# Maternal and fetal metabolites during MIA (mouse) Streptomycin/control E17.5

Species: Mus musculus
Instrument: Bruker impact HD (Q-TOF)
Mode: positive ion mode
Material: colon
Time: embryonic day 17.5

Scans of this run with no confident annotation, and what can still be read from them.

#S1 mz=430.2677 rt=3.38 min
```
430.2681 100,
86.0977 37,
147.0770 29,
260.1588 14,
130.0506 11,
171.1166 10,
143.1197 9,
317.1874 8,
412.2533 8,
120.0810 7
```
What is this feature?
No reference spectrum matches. Candidate ion formulas, none certain: C22H37N3NaO4+ 0.10. By mass alone: 147.0770 C5H11N2O3+, 143.1197 C7H15N2O+, 130.0506 C5H8NO3+, 86.0977 C5H12N+. Often a marker: 86.0977 (leucine or isoleucine immonium); isomers are possible.

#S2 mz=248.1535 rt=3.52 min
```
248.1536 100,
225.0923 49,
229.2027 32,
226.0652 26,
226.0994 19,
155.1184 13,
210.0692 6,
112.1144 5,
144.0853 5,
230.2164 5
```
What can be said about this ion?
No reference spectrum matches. No formula scored well.

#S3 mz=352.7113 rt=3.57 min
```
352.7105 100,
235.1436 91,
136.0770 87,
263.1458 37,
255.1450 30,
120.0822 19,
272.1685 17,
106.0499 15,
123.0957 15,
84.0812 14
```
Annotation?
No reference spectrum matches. No formula scored well. By mass alone: 120.0822 C8H10N+, 106.0499 C3H8NO3+, 84.0812 C5H10N+. Often a marker: 120.0822 (phenylalanine immonium), 84.0812 (lysine or pipecolate immonium); isomers are possible.

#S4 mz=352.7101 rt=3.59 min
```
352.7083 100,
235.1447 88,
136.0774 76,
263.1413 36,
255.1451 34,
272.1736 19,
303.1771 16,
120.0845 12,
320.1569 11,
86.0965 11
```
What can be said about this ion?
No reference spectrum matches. No formula scored well. By mass alone: 136.0774 C8H10NO+, 86.0965 C5H12N+. Often a marker: 136.0774 (tyrosine immonium); isomers are possible.

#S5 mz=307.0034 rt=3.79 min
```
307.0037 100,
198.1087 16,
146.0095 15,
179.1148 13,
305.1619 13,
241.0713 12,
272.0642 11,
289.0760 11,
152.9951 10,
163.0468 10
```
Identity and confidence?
Composition C10H9ClN4NaO2S+; not identified further. This ion alone may not settle the call.

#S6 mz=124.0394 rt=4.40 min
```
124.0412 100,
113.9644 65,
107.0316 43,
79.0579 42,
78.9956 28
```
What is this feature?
Best ion formula, uncertain: C6H6NO2+.

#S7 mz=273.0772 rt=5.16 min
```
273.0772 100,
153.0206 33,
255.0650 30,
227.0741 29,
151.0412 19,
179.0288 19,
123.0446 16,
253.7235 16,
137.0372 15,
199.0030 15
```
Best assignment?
Composition C15H13O5+; not identified further.

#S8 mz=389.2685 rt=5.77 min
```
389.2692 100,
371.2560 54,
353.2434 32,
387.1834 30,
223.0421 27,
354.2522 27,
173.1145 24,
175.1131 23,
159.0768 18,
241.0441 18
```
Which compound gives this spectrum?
Best ion formula, uncertain: C24H37O4+. Much of the strong signal is not assigned to this ion.

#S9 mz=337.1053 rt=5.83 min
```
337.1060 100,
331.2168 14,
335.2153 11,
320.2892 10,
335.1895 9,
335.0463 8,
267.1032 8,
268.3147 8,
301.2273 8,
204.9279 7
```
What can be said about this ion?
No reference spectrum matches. No formula scored well.

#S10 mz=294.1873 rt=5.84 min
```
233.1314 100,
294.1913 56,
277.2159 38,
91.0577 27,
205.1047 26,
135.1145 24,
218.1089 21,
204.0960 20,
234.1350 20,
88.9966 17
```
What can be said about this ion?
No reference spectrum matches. No formula scored well.

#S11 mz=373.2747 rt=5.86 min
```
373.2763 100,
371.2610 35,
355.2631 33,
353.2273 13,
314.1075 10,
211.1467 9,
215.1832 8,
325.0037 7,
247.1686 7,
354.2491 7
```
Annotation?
Best ion formula, uncertain: C24H37O3+.

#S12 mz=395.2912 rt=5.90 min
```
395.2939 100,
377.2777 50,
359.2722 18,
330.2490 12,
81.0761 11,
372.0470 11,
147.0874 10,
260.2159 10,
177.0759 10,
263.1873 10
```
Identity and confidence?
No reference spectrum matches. No formula scored well. Neutral losses: 2 H2O to 359.2722.

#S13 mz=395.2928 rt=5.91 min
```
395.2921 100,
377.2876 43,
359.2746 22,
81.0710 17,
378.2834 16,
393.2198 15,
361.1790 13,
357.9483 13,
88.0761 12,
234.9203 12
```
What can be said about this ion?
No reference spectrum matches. No formula scored well. Neutral losses: 2 H2O to 359.2746. By mass alone: 88.0761 C4H10NO+, 81.0710 C6H9+.

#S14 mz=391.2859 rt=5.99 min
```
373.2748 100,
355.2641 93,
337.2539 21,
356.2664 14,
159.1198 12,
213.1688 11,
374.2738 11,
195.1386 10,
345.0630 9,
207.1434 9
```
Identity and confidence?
Main product ions: 373.2748 C24H37O3+, 355.2641 C24H35O2+, 337.2539 C24H33O+. Likely formula C24H38O4 ([M+H]+, ion C24H39O4+).

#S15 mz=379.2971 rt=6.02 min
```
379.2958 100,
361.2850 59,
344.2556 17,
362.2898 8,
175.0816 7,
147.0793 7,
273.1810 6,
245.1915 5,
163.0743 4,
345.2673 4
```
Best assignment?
Best ion formula, uncertain: C22H39N2O3+. A better scan would help confirm this.

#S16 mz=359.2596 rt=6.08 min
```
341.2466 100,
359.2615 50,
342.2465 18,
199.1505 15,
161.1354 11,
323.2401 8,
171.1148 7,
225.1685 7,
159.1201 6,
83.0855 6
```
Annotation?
Peaks explained: 323.2401 C23H31O+, 199.1505 C15H19+, 83.0855 C6H11+. Likely formula C23H34O3 ([M+H]+, ion C23H35O3+).

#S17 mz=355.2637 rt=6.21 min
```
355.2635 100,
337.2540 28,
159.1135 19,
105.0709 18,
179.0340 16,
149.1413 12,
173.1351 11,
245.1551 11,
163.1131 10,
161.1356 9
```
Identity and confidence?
Main product ions: 337.2540 C24H33O+, 245.1551 C16H21O2+, 105.0709 C8H9+. Best ion formula, uncertain: C24H35O2+.

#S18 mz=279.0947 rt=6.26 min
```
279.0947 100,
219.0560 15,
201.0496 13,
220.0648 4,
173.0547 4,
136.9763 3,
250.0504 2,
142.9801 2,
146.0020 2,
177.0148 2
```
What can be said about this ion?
Best ion formula, uncertain: C18H16OP+.

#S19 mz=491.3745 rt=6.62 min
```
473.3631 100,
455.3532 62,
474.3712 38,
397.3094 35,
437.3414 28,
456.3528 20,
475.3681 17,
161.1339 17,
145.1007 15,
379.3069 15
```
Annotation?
Likely formula C30H50O5 ([M+H]+, ion C30H51O5+).

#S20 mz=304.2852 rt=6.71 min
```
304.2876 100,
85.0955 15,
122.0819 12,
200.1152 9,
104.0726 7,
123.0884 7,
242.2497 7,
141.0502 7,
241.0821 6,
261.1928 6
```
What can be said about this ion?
Main product ions: 242.2497 C15H32NO+, 122.0819 C4H12NO3+, 104.0726 C4H10NO2+. Best ion formula, uncertain: C17H38NO3+.

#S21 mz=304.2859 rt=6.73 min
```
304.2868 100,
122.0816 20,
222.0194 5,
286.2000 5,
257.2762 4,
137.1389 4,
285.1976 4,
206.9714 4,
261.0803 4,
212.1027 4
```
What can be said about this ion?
Best ion formula, uncertain: C17H38NO3+. A better scan would help confirm this.

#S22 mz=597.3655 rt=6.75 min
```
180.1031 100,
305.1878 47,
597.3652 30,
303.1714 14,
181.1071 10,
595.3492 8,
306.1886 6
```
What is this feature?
Likely Stercobilinogen, CCC1C(=O)NC(Cc2[nH]c(Cc3[nH]c(CC4NC(=O)C(C)C4CC)c(C)c3CCC(=O)O)c(CCC(=O)O)c2C)C1C (C33H48N4O6, [M+H]+). Likely class: Tetrapyrroles and derivatives.
Possible structures for C33H48N4O6 [M+H]+ (probability): Stercobilinogen, CCC1C(=O)NC(Cc2[nH]c(Cc3[nH]c(CC4NC(=O)C(C)C4CC)c(C)c3CCC(=O)O)c(CCC(=O)O)c2C)C1C 72%; something else 28%

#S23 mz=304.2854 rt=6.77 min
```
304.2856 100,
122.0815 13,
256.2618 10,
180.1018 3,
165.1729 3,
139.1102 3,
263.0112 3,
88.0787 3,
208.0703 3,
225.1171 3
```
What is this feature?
Best ion formula, uncertain: C17H38NO3+.

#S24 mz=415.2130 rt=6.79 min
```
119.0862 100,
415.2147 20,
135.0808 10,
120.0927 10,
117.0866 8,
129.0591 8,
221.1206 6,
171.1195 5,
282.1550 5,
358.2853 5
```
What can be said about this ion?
Likely formula C24H30O6 ([M+H]+, ion C24H31O6+).
Possible structures for C24H30O6 [M+H]+ (probability): Austinoneol, C=C1C2(C)CC3=C(C)C4(C=CC(=O)OC4(C)C)CCC3(C)C1(C(=O)OC)C(=O)C2O 10%; something else 90%

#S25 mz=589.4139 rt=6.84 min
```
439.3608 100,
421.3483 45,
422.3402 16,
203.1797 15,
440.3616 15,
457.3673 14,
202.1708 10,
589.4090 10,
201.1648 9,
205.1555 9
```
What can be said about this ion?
Best ion formula, uncertain: C35H57O7+. A better scan would help confirm this.

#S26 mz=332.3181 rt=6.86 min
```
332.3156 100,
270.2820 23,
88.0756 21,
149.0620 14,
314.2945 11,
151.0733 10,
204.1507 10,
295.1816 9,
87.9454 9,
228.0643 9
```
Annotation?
Best ion formula, uncertain: C19H42NO3+. A better scan would help confirm this.

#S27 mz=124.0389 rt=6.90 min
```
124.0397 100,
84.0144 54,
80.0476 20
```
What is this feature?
Best ion formula, uncertain: C6H6NO2+. A better scan would help confirm this.

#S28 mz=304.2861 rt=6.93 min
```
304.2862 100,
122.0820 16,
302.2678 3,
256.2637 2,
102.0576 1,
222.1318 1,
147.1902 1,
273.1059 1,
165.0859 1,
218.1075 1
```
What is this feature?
Best ion formula, uncertain: C17H38NO3+.

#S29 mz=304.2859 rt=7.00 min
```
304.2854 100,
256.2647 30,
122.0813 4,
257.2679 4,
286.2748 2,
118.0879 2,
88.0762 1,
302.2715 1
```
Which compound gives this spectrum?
Fragment formulas: 286.2748 C17H36NO2+, 256.2647 C16H34NO+, 122.0813 C4H12NO3+, 118.0879 C5H12NO2+. [M+H]+ of C17H37NO3; a weak lead is N,N-bis(2-hydroxyethyl)tridecan-1-amine oxide, CCCCCCCCCCCCC[N+]([O-])(CCO)CCO or something close to it.
Possible structures for C17H37NO3 [M+H]+ (probability): N,N-bis(2-hydroxyethyl)tridecan-1-amine oxide, CCCCCCCCCCCCC[N+]([O-])(CCO)CCO 40%; something else 60%

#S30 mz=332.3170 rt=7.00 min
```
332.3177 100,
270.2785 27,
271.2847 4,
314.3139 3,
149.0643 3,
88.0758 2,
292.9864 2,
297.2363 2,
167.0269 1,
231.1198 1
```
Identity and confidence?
Best ion formula, uncertain: C19H42NO3+.

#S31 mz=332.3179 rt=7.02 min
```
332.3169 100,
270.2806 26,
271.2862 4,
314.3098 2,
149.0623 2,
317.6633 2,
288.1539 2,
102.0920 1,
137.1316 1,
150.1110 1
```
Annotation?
Best ion formula, uncertain: C19H42NO3+.

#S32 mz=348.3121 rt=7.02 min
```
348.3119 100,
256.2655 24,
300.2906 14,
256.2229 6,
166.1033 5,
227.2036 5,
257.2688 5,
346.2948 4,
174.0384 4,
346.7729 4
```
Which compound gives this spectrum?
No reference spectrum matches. Candidate ion formulas, none certain: C19H42NO4+ 0.11.

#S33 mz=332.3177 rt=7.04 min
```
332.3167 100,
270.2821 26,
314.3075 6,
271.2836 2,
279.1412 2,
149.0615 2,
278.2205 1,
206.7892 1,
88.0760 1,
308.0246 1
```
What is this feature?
Main product ions: 314.3075 C19H40NO2+, 270.2821 C17H36NO+, 88.0760 C4H10NO+. Best ion formula, uncertain: C19H42NO3+.

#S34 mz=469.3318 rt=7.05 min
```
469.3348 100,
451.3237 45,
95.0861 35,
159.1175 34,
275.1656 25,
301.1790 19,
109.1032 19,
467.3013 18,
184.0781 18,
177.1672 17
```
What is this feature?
Composition C30H45O4+; not identified further.
